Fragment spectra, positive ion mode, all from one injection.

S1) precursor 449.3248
85.065 13 C5H9O+
95.085 5 C7H11+
109.101 9 C8H13+
113.059 12 C6H9O2+
119.085 6 C9H11+
121.101 4
143.106 7 C8H15O2+
145.101 6 C11H13+
147.116 5 C11H15+
157.101 5 C12H13+
159.116 7 C12H15+
161.132 4 C12H17+
171.116 5 C13H15+
253.195 73
254.198 9
269.189 5
270.193 9
271.205 52 C19H27O+ loss of C8H18O4
272.208 7
273.075 19
274.079 4
283.241 4 C21H31+ loss of C6H14O5
288.203 4
289.215 100 C19H29O2+ loss of C8H16O3
290.219 12
347.043 8
373.272 5 C24H37O3+ loss of C3H8O2
393.069 13
395.292 5
412.292 21
413.298 9
430.302 6
431.314 27 C27H43O4+ loss of H2O
432.100 4
432.318 4
449.324 34 C27H45O5+ (precursor)
Likely formula C27H44O5 ([M+H]+, ion C27H45O5+). A better scan would help confirm this. RT 5.4 min.

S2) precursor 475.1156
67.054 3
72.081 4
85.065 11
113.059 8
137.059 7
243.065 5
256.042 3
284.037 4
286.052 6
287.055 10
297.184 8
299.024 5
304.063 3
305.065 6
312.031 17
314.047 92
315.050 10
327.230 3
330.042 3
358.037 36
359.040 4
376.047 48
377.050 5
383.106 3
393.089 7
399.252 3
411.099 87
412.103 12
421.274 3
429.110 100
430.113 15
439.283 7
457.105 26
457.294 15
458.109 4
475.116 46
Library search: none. Candidate ion formulas, none certain: C22H23N2O8S+ 0.82. If right, neutral C22H22N2O8S, [M+H]+. If C22H23N2O8S+: fragment formulas: 457.105 C22H21N2O7S+, 429.110 C21H21N2O6S+, 411.099 C21H19N2O5S+, 393.089 C21H17N2O4S+, 376.047 C17H14NO7S+, 358.037 C17H12NO6S+, 314.047 C16H12NO4S+, 312.031 C16H10NO4S+, 305.065 C15H13O7+, 286.052 C15H12NO3S+, 284.037 C15H10NO3S+, 137.059 C8H9O2+, 113.059 C6H9O2+, 85.065 C5H9O+, 72.081 C4H10N+. Neutral losses: H2O to 457.105, CH2O2 to 429.110, CH2O2 + H2O to 411.099. RT 5.3 min.

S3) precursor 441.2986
69.069 21 C5H9+
71.048 31 C4H7O+
81.069 65 C6H9+
83.084 31 C6H11+
93.070 22 C7H9+
95.085 46 C7H11+
97.065 23 C6H9O+
100.075 15
107.085 41 C8H11+
109.065 13 C7H9O+
109.101 27 C8H13+
111.080 26 C7H11O+
121.065 13 C8H9O+
121.101 36
123.116 20 C9H15+
135.091 13
135.117 18 C10H15+
137.132 91 C10H17+
163.148 26 C12H19+
165.163 17 C12H21+
171.080 18 C12H11O+
173.096 100 C12H13O+
181.158 30 C12H21O+
187.111 20 C13H15O+
199.111 17 C14H15O+
213.127 16 C15H17O+
225.127 17 C16H17O+
227.082 13
243.137 17 C16H19O2+ loss of C12H22O2
255.076 15
265.160 13
267.174 17 C19H23O+ loss of C9H18O3
309.184 15 C21H25O2+ loss of C7H16O2
405.248 39
423.257 20
423.298 32
Tentative composition C28H41O4+. RT 5.4 min.

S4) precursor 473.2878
55.054 9 C4H7+
69.070 19 C5H9+
71.049 100 C4H7O+
71.085 12 C5H11+
81.070 15 C6H9+
83.085 47 C6H11+
93.070 14 C7H9+
95.085 13 C7H11+
97.065 12 C6H9O+
99.080 9 C6H11O+
107.085 14 C8H11+
109.101 11 C8H13+
111.080 35 C7H11O+
119.085 11 C9H11+
121.101 40
123.117 10 C9H15+
129.091 32 C7H13O2+
145.101 14 C11H13+
151.073 11
159.117 19 C12H15+
161.096 11 C11H13O+
163.111 24 C11H15O+
171.080 10 C12H11O+
173.096 9 C12H13O+
189.091 35 C12H13O2+
203.108 14
217.122 10 C14H17O2+
219.137 22 C14H19O2+
328.117 16
329.210 12 C21H29O3+ loss of C7H12O3
347.221 78 C21H31O4+ loss of C7H10O2
427.095 11
431.239 23
432.243 11
437.267 14 C28H37O4+ loss of 2 H2O
455.287 23
Tentative composition C28H41O6+. RT 5.4 min.

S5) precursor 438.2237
69.070 5 C5H9+
81.070 2 C6H9+
83.085 1
93.070 2 C7H9+
95.085 2 C7H11+
99.080 1 C6H11O+
107.049 2 C7H7O+
107.085 2 C8H11+
109.101 2 C8H13+
121.101 3
123.117 1
133.101 1
135.117 1
145.101 1
159.080 1
163.111 2 C11H15O+
173.059 2 C11H9O2+
173.096 2 C12H13O+
174.067 2
187.075 2 C12H11O2+
189.091 1
203.106 1
210.037 3 C7H9NNaO5+
265.159 1
269.187 1
277.106 4 C15H17O5+ loss of C9H16NNa
283.169 1
351.195 2 C23H27O3+ loss of CH6NNaO2
367.226 3 C24H31O3+ loss of H2NNaO2
392.112 1
394.198 34 C22H29NNaO4+ loss of C2H4O
395.201 5
420.107 12
421.111 2
421.273 1
438.224 100 C24H33NNaO5+ (precursor)
Likely formula C24H33NO5 ([M+Na]+, ion C24H33NNaO5+). RT 5.4 min.

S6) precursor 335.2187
60.045 3
67.054 3 C5H7+
69.070 2 C5H9+
79.054 2 C6H7+
81.070 4 C6H9+
91.054 2 C7H7+
93.070 5 C7H9+
95.085 6 C7H11+
105.070 3 C8H9+
107.085 6 C8H11+
109.101 5 C8H13+
119.085 4 C9H11+
121.101 5
125.096 3 C8H13O+
133.101 5 C10H13+
134.096 3
135.117 3 C10H15+
145.101 3 C11H13+ loss of C7H19NaO4
147.116 4 C11H15+ loss of C7H17NaO4
159.117 3 C12H15+ loss of C6H17NaO4
161.132 4 C12H17+ loss of C6H15NaO4
163.111 3 C11H15O+ loss of C7H17NaO3
173.132 3 C13H17+ loss of C5H15NaO4
180.101 4
257.080 19
258.084 3
275.091 2
275.201 4 C18H27O2+ loss of H5NaO2
289.049 9
290.053 5
291.055 14
294.060 2
306.196 4
307.087 8
317.210 11
335.220 100 C18H32NaO4+ (precursor)
Likely formula C18H32O4 ([M+Na]+, ion C18H32NaO4+). A better scan would help confirm this. RT 5.4 min.

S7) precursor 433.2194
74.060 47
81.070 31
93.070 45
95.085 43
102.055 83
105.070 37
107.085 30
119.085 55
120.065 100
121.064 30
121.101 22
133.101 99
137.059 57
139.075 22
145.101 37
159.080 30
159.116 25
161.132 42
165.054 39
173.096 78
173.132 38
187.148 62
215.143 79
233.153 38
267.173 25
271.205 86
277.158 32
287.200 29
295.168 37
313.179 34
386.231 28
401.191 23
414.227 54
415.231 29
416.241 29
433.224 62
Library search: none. No formula scored well. Fragments with one fitting formula: 173.132 C13H17+, 161.132 C12H17+, 159.116 C12H15+, 145.101 C11H13+, 139.075 C8H11O2+, 137.059 C8H9O2+, 133.101 C10H13+, 121.064 C8H9O+, 120.065 C4H10NO3+, 119.085 C9H11+, 107.085 C8H11+, 105.070 C8H9+, 102.055 C4H8NO2+, 95.085 C7H11+, 93.070 C7H9+, 81.070 C6H9+, 74.060 C3H8NO+. RT 5.4 min.

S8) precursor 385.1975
163.036 17 C7H8NaO3+
164.039 1
245.151 47 C14H22NaO2+ loss of C7H8O3
246.154 5
385.197 100 C21H30NaO5+ (precursor)
Likely formula C21H30O5 ([M+Na]+, ion C21H30NaO5+). RT 5.4 min.
Structure candidates for C21H30O5 [M+Na]+, most likely first: Talarolutin A, CC1CC(=O)C2=C(O1)OC1(C)CCC3C(C)(C)C(O)CC(=O)C3(C)C1C2 (0.06); CC1CC(=O)C2=C(O1)OC1(C)CCC3(O)C(C)(C)CCC(=O)C3(C)C1C2 (0.04); none of these (0.90)

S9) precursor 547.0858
177.054 2 C10H9O3+
217.049 3 C12H9O4+
219.065 4 C12H11O4+
221.044 4 C11H9O5+
231.065 4 C13H11O4+
243.065 10 C14H11O4+
244.068 2
245.045 2 C13H9O5+
247.060 4 C13H11O5+
257.043 2 C14H9O5+
271.059 3 C15H11O5+
272.067 12 C15H12O5+•
273.039 7 C14H9O6+
273.074 18
274.045 2
275.054 9 C14H11O6+
301.034 3 C15H9O7+
325.033 5 C17H9O7+
415.080 2 C24H15O7+ loss of C4H4O5
427.079 2
443.073 2
445.091 2 C25H17O8+ loss of C3H2O4
455.072 3
457.089 4
459.065 2
461.086 9 C25H17O9+ loss of C3H2O3
473.082 4
483.068 8
484.069 2
485.130 3
501.077 5
511.054 4
528.128 8
529.073 4
529.131 3
547.085 100 C28H19O12+ (precursor)
Likely formula C28H18O12 ([M+H]+, ion C28H19O12+). RT 5.3 min.

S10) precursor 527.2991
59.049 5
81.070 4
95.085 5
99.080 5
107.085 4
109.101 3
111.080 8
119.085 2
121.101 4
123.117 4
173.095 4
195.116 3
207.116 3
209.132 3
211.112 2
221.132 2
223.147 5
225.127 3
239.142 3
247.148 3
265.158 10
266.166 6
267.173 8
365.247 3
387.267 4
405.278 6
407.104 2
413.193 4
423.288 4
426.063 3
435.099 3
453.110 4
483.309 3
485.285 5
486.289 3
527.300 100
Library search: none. Candidate ion formulas, none certain: C31H43O7+ 0.75. If C31H43O7+: main product ions: 483.309 C30H43O5+, 423.288 C28H39O3+, 405.278 C28H37O2+, 387.267 C28H35O+, 365.247 C25H33O2+, 267.173 C19H23O+, 265.158 C19H21O+, 247.148 C19H19+, 239.142 C17H19O+, 225.127 C16H17O+, 223.147 C17H19+, 221.132 C17H17+, 211.112 C15H15O+, 209.132 C16H17+, 207.116 C16H15+, 195.116 C15H15+, 173.095 C12H13O+, 123.117 C9H15+, 119.085 C9H11+, 111.080 C7H11O+, 109.101 C8H13+, 107.085 C8H11+, 99.080 C6H11O+, 95.085 C7H11+, 81.070 C6H9+, 59.049 C3H7O+. Neutral losses: CO2 to 483.309, C6H10O5 to 365.247. RT 5.4 min.

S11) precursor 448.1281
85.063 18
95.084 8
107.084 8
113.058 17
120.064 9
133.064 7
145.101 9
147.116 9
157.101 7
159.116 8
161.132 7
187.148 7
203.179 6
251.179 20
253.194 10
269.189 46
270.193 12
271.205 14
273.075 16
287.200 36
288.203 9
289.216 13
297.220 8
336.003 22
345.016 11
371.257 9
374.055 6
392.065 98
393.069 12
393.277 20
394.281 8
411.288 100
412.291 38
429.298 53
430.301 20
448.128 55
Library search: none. No formula scored well. Neutral losses: C4H8 to 392.065. Fragments with one fitting formula: 161.132 C12H17+, 159.116 C12H15+, 157.101 C12H13+, 147.116 C11H15+, 145.101 C11H13+. RT 5.5 min.

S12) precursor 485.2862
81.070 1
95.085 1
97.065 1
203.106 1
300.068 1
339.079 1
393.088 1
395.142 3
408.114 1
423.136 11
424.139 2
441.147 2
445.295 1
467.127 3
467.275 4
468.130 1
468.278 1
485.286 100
Ion formula C27H42NaO6+; adduct and structure open. A better scan would help confirm this. RT 5.4 min.

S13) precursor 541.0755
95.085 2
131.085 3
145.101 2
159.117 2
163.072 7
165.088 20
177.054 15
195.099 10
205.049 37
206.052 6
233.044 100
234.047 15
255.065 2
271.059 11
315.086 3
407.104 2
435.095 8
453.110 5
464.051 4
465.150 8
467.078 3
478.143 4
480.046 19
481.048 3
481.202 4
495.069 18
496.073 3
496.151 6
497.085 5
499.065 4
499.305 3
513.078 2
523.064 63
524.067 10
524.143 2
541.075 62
Likely formula C29H16O11 ([M+H]+, ion C29H17O11+). RT 5.4 min.

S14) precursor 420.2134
67.054 1 C5H7+
69.070 2 C5H9+
74.060 2 C3H8NO+
81.070 3 C6H9+
83.085 2 C6H11+
93.070 2 C7H9+
95.085 3 C7H11+
107.085 3 C8H11+
109.101 3 C8H13+
119.085 2 C9H11+
120.065 5 C4H10NO3+
121.101 2
123.117 2 C9H15+
133.101 2 C10H13+
135.117 2 C10H15+
147.117 2 C11H15+
161.132 2 C12H17+
173.096 2 C12H13O+
192.026 21 C7H7NNaO4+
197.132 1 C15H17+
211.148 2 C16H19+
221.132 2 C17H17+ loss of C7H14NNaO4
225.128 2 C16H17O+ loss of C8H14NNaO3
239.143 5 C17H19O+ loss of C7H12NNaO3
243.137 2 C16H19O2+ loss of C8H12NNaO2
263.143 2 C19H19O+ loss of C5H12NNaO3
265.158 5 C19H21O+ loss of C5H10NNaO3
266.164 2
269.187 5 C17H26NaO+ loss of C7H5NO3
283.169 1 C19H23O2+ loss of C5H8NNaO2
301.179 5 C19H25O3+ loss of C5H6NNaO
375.267 2
401.192 2
402.201 3
403.259 2
420.214 100 C24H31NNaO4+ (precursor)
Likely formula C24H31NO4 ([M+Na]+, ion C24H31NNaO4+). A better scan would help confirm this. RT 5.3 min.

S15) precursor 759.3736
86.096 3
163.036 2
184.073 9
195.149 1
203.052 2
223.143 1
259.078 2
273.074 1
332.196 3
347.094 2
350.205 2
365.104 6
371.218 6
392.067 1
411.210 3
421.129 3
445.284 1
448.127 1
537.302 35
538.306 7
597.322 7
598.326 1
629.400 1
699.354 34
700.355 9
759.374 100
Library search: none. No formula scored well. Neutral losses: C2H4O2 to 699.354, C6H10O5 to 597.322. Fragments with one fitting formula: 86.096 C5H12N+. RT 5.5 min.

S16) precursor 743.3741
163.036 8 C7H8NaO3+
243.135 19 C14H20NaO2+
383.182 100 C21H28NaO5+
384.185 13
Tentative composition C42H56NaO10+. RT 5.3 min.

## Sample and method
Species: Alternaria
Acquired on: Q Exactive
Material: fungal culture extract
Method: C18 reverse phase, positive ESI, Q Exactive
Extract: ethyl acetate
Time: 3 weeks
Data set: Chemical and Genetic Fungal Diversity
Keywords: LCMS, ALTERNARIA
